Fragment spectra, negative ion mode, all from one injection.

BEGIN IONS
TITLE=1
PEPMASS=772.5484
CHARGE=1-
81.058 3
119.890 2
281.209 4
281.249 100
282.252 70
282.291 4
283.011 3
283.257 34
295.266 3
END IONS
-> Tentative composition C42H79NO9P-. Retention 791 s. Energy setting: 30.

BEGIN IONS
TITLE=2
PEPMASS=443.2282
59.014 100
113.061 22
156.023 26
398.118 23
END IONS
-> Tentative composition C22H35O9-. This ion alone may not settle the call. The spectrum may be mixed. Retention 792 s. Energy setting: 30.
Peaks:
- 113.061: C6H9O2-
- 59.014: C2H3O2-

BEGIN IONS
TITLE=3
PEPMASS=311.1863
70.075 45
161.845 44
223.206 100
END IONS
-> Tentative composition C17H27O5-. The spectrum may be mixed. Retention 789 s. Energy setting: 30.
Peaks:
- 223.206: C15H27O-

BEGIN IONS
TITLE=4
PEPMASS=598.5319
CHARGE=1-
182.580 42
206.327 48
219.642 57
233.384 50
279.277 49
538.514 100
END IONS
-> Tentative composition C36H70NO5-. What was isolated is the M+2 isotope of that ion. Retention 788 s. Energy setting: 30.

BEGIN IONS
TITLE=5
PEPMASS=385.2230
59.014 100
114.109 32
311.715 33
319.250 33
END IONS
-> Tentative composition C20H33O7-. The spectrum may be mixed. Retention 791 s. Energy setting: 30.
Peaks:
- 59.014: C2H3O2-

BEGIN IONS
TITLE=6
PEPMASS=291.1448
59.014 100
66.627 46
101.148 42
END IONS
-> Composition C13H23O7-; not identified further. This ion alone may not settle the call. Retention 792 s. Energy setting: 30.
Peaks:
- 59.014: C2H3O2-

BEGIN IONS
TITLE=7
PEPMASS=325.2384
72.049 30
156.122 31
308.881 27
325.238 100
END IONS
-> Tentative composition C19H33O4-. A better scan would help confirm this. The spectrum may be mixed. Retention 790 s. Energy setting: 30.

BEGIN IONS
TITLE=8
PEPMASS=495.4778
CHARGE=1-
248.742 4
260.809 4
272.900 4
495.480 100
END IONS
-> Tentative composition C32H63O3-. Retention 789 s. Energy setting: 30.

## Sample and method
Source: Caenorhabditis elegans
Mass spectrometer: Thermo Orbitrap ID-X Tribrid
Genotype: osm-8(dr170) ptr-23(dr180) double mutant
Material: whole worms (day 1 adults)
Medium: NGM plates with OP50, 51 mM NaCl
Time: day 1 adult
Method: negative mode lipidomics, C18
This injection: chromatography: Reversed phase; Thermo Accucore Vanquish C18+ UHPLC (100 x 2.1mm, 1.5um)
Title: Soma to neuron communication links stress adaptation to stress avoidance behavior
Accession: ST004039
